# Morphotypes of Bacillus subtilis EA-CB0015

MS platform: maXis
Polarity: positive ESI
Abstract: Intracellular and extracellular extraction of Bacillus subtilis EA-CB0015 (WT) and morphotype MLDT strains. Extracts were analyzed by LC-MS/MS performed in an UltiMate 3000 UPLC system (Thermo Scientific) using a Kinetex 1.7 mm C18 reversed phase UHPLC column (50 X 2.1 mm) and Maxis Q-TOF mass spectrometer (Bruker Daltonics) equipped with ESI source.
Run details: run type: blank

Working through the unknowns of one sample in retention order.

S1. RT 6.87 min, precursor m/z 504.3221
107.0632 6
174.0997 5
263.0499 12
319.1102 61 C17H20O4P+
320.1131 23
337.1242 9
369.7939 5
375.1156 5
375.1706 100 C21H28O4P+
376.1783 19
417.2169 5 C24H34O4P+ (loss of C5H13N)
431.2375 16 C25H36O4P+ (loss of C4H11N)
487.2940 6 C29H44O4P+ (loss of NH3)
Result: Tentative composition C29H47NO4P+. This ion alone may not settle the call.

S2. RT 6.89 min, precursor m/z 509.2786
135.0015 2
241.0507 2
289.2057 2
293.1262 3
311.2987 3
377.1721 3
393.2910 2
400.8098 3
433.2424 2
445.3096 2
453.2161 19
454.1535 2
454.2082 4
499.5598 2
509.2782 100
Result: Tentative composition C29H43NaO4P+. This ion alone may not settle the call.

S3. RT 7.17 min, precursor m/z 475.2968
137.9644 4
183.0619 4
184.0760 3
226.1206 3
250.7701 3
251.0477 100
252.0494 17
253.0535 4
270.0615 3
307.0569 5
307.1080 83 C16H20O4P+
308.1122 13
363.1674 44
364.1736 12
365.1661 5
419.1636 4
419.2341 4
473.2129 3
Result: [M+H]+ of C28H43O4P; best candidate, uncertain: bis(2,4-ditert-butylphenyl) hydrogen phosphate, CC(C)(C)c1ccc(OP(=O)(O)Oc2ccc(C(C)(C)C)cc2C(C)(C)C)c(C(C)(C)C)c1. Class: Organic phosphoric acids and derivatives. This scan alone may not settle the call.
Candidates for C28H43O4P [M+H]+, with the chance of each: 54% bis(2,4-ditert-butylphenyl) hydrogen phosphate, CC(C)(C)c1ccc(OP(=O)(O)Oc2ccc(C(C)(C)C)cc2C(C)(C)C)c(C(C)(C)C)c1; 46% none of these

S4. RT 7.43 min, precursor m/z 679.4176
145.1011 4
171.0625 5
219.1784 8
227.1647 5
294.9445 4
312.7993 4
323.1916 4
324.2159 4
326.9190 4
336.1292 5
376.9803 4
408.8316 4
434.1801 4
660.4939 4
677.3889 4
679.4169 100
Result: Ion formula C39H60NaO8+; adduct and structure open. This ion alone may not settle the call.

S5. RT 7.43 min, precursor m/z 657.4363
107.0514 8
149.0627 11
161.0824 7 C7H13O4+
163.1141 20
219.1758 27 C15H23O+
259.1673 11
267.1235 100 C14H19O5+
268.1238 14
323.1854 83 C18H27O5+
324.1893 16
325.1885 6
379.2454 6
415.1740 19 C23H27O7+
416.1748 10
433.1835 6 C23H29O8+
471.2389 13 C27H35O7+
472.2361 9
527.3017 15 C31H43O7+
Result: [M+H]+ of C39H60O8; best candidate, uncertain: CC(C)(C)c1cc(CCC(=O)OCC(CO)(CO)COC(=O)CCc2cc(C(C)(C)C)c(O)c(C(C)(C)C)c2)cc(C(C)(C)C)c1O.
Candidates for C39H60O8 [M+H]+, with the chance of each: 63% CC(C)(C)c1cc(CCC(=O)OCC(CO)(CO)COC(=O)CCc2cc(C(C)(C)C)c(O)c(C(C)(C)C)c2)cc(C(C)(C)C)c1O; 7% CC(C)(C)c1cc(CCC(=O)OCC(C)(COC(=O)CCc2cc(C(C)(C)C)c(O)c(C(C)(C)C)c2)C(O)O)cc(C(C)(C)C)c1O; 30% none of these

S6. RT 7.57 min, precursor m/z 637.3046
147.1170 23 C11H15+
239.0468 12
295.1151 5 C22H15O+
337.0231 83
338.0253 14
393.0857 84 C15H23O8P2+
394.0916 14
449.1387 3
469.1143 16
470.1196 3
525.1797 63 C25H35O8P2+
526.1787 17
527.1873 5
581.2432 100 C29H43O8P2+ (loss of C4H8)
582.2440 34
583.2480 7
637.3100 16 precursor
Result: Tentative composition C33H51O8P2+.

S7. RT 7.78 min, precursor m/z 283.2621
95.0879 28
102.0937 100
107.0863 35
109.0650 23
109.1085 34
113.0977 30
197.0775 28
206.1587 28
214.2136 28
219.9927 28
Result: Unassigned.

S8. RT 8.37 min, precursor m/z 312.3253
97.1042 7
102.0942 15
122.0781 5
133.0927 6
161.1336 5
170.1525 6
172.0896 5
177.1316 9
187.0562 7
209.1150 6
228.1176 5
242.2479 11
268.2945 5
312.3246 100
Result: Tentative composition C20H42NO+. This scan alone may not settle the call.

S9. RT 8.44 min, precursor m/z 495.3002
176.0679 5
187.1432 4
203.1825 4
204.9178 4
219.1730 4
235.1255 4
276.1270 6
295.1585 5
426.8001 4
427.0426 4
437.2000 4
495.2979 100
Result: Ion formula C29H45NaO3P+; adduct and structure open. This ion alone may not settle the call.

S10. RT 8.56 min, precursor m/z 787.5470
153.0558 6 C8H9O3+
178.9919 7
190.8818 7
190.9035 7
193.0852 7
195.0042 100
211.1007 7
258.8907 6
277.1040 7
284.8104 9
285.8131 8
287.1196 6
309.0883 11
349.1563 6
477.2558 7 C21H43NaO8P+
511.3230 7
593.5477 14
642.4874 6
Result: Ion C41H81NaO10P+, likely [M+Na]+ of C41H81O10P; structure open. This scan alone may not settle the call.

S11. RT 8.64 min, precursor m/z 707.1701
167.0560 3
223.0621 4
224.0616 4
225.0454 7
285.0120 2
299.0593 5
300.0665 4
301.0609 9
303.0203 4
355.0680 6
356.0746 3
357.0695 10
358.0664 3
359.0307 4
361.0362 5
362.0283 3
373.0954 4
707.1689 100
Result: Reads as siloxane background ion. This scan alone may not settle the call.

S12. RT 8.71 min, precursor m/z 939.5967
219.1726 2 C13H24NaO+
415.1742 2
416.1754 2
471.2400 2
472.2401 2
527.3004 2
528.3031 2
529.3056 1
564.2307 1
581.2308 1
582.2382 1
583.2451 1
584.3638 1
639.3129 1
661.4009 1 C37H57O10+
732.4221 1
937.5765 3
939.5977 100 precursor
Result: Tentative composition C56H84NaO10+. This ion alone may not settle the call.

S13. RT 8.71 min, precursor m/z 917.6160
219.1747 7 C15H23O+
259.1689 26 C17H23O2+
415.1739 100
416.1786 22
471.2363 76
472.2403 22
527.3000 75 C31H43O7+
528.3011 27
563.2261 22 C32H35O9+
581.2373 20 C32H37O10+
582.2417 8
583.3631 7 C35H51O7+
619.2927 16 C36H43O9+
620.2912 6
637.3028 9 C36H45O10+
675.3537 15 C40H51O9+
676.3546 6
731.4160 13 C44H59O9+
Result: [M+H]+ of C56H84O10; best candidate, uncertain: CC(C)(C)c1cc(CCC(=O)OCC(CO)(COC(=O)CCc2cc(C(C)(C)C)c(O)c(C(C)(C)C)c2)COC(=O)CCc2cc(C(C)(C)C)c(O)c(C(C)(C)C)c2)cc(C(C)(C)C)c1O. This scan alone may not settle the call.
Candidates for C56H84O10 [M+H]+, with the chance of each: 68% CC(C)(C)c1cc(CCC(=O)OCC(CO)(COC(=O)CCc2cc(C(C)(C)C)c(O)c(C(C)(C)C)c2)COC(=O)CCc2cc(C(C)(C)C)c(O)c(C(C)(C)C)c2)cc(C(C)(C)C)c1O; 32% none of these

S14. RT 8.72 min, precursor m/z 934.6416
259.1663 24
415.1736 100
416.1754 25
471.2372 65
472.2410 25
527.3005 78 C31H43O7+
528.3037 34
563.2283 20
581.2364 50 C32H37O10+
582.2503 15
583.3619 20 C35H51O7+
619.2836 17
637.3054 32 C36H45O10+
638.2943 13 C35H44NO10+
675.3638 15
693.3735 14
731.4119 15
732.4274 17
Result: [M+NH4]+ of C56H84O10, probably CC(C)(C)c1cc(CCC(=O)OCC(CO)(COC(=O)CCc2cc(C(C)(C)C)c(O)c(C(C)(C)C)c2)COC(=O)CCc2cc(C(C)(C)C)c(O)c(C(C)(C)C)c2)cc(C(C)(C)C)c1O. This scan alone may not settle the call.
Candidates for C56H84O10 [M+NH4]+, with the chance of each: 70% CC(C)(C)c1cc(CCC(=O)OCC(CO)(COC(=O)CCc2cc(C(C)(C)C)c(O)c(C(C)(C)C)c2)COC(=O)CCc2cc(C(C)(C)C)c(O)c(C(C)(C)C)c2)cc(C(C)(C)C)c1O; 30% none of these

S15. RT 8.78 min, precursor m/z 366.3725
111.0054 4
123.0414 4
124.0869 4
135.1138 4
157.0944 4
179.0724 7
186.1882 4
214.2233 6
222.1295 4
227.0854 4
234.0492 4
284.2953 100 C18H38NO+ (loss of C6H10)
285.3009 14
286.2982 7
347.1737 4
366.3704 18 precursor
Result: Likely N-cyclohexyloctadecanamide, CCCCCCCCCCCCCCCCCC(=O)NC1CCCCC1 or a close isomer (C24H47NO, [M+H]+). This scan alone may not settle the call.
Candidates for C24H47NO [M+H]+, with the chance of each: 73% N-cyclohexyloctadecanamide, CCCCCCCCCCCCCCCCCC(=O)NC1CCCCC1; 27% none of these
